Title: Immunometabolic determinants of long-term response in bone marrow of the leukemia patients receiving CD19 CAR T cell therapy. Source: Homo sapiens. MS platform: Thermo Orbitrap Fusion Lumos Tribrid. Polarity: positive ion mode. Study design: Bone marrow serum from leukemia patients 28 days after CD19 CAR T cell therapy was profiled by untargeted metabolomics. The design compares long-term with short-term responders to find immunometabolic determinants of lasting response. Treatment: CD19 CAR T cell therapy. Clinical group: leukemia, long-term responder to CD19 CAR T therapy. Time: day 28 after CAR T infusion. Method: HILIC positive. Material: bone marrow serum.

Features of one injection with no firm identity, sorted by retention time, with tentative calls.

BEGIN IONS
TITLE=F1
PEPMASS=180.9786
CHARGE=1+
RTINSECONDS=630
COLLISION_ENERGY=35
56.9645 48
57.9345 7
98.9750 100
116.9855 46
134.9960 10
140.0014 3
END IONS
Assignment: Likely inorganic or metal-containing ion. (p = 0.80) The spectrum may be mixed.

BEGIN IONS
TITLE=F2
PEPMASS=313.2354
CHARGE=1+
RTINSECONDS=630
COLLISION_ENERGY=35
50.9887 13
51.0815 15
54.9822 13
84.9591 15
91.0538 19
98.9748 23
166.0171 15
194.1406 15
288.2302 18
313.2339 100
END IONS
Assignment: Ion formula C16H34NaO4+; adduct and structure open. This ion alone may not settle the call.

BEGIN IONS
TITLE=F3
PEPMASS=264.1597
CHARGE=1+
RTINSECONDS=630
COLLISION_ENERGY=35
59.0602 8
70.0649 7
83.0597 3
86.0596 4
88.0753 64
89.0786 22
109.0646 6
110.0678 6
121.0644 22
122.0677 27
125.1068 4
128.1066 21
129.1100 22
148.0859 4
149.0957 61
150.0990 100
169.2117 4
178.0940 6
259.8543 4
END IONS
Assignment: Ion C15H22NO3+, likely [M+H]+ of C15H21NO3; structure open. Some main peaks are unassigned, so the spectrum may be mixed.

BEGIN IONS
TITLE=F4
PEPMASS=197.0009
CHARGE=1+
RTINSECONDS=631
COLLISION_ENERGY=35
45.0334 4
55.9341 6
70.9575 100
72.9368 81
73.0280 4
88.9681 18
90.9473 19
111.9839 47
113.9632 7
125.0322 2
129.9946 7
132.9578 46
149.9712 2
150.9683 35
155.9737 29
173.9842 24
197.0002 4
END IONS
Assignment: Likely inorganic or metal-containing ion. (p = 0.80)

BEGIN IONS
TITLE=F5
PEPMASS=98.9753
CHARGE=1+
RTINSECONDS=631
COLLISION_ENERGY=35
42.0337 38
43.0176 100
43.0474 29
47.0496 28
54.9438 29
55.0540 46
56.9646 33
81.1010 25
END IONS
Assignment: Losses from the precursor: C2H2O to 56.9646. No formula scored well. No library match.

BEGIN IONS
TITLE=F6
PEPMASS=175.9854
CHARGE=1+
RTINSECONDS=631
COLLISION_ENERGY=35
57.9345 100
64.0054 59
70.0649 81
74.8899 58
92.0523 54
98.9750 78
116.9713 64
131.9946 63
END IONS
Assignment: Likely inorganic or metal-containing ion. A better scan would help confirm this. (p = 0.78)

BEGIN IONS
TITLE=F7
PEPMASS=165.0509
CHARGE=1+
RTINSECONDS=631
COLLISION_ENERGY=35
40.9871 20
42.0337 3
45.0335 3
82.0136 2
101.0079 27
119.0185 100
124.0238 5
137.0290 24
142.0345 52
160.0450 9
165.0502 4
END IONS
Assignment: Likely magnesium adduct ion: MgC6H9N2O2+. (p = 0.65)

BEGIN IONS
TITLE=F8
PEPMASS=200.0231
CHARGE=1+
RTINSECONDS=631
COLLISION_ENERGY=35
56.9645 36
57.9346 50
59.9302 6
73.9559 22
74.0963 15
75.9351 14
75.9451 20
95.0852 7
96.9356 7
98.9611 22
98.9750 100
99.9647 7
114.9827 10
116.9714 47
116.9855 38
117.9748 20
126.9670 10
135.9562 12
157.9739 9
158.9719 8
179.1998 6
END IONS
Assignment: Likely inorganic or metal-containing ion. (p = 0.80)

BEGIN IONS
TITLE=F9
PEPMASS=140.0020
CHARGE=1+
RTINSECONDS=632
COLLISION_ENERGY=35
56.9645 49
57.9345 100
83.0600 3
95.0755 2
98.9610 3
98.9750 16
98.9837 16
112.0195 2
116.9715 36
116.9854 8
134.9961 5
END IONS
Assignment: Likely inorganic or metal-containing ion. (p = 0.80)

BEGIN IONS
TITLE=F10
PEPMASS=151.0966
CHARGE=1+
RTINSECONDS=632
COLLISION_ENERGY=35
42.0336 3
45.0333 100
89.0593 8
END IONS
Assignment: Likely Triethylene glycol, OCCOCCOCCO (C6H14O4, [M+H]+). Class: Organooxygen compounds. (p = 0.77).
Structure candidates for C6H14O4 [M+H]+, most likely first: Triethylene glycol, OCCOCCOCCO, p=77%; other, p=23%
Peak formulas, by exact mass: 45.0333 = C2H5O+ (C4H10O3 lost); 89.0593 = C4H9O2+ (C2H6O2 lost)

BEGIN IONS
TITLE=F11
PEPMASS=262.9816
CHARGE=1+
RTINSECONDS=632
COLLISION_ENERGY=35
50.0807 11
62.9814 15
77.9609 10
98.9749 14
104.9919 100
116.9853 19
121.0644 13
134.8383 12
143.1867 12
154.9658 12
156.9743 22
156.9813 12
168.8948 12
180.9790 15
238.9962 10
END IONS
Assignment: Likely inorganic or metal-containing ion. (p = 0.65)

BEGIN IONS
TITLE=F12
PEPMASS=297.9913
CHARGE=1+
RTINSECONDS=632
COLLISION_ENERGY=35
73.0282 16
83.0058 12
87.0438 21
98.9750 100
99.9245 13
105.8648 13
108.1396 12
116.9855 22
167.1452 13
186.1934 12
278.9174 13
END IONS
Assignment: Likely inorganic or metal-containing ion. A better scan would help confirm this. (p = 0.78)

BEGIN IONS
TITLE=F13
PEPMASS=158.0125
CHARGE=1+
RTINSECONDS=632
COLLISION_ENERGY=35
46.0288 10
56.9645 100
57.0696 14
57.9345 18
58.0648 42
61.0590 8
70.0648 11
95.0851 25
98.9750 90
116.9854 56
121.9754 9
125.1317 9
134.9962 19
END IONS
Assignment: Likely inorganic or metal-containing ion. (p = 0.80) The spectrum may be mixed.

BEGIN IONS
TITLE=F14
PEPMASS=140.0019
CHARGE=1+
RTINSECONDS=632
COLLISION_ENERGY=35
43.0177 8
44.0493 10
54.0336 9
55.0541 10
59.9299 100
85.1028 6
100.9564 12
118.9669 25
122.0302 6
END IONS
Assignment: Likely inorganic or metal-containing ion. (p = 0.80)

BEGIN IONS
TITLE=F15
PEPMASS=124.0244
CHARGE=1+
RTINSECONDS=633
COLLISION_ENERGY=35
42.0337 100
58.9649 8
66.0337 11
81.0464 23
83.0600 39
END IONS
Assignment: No formula scored well. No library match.
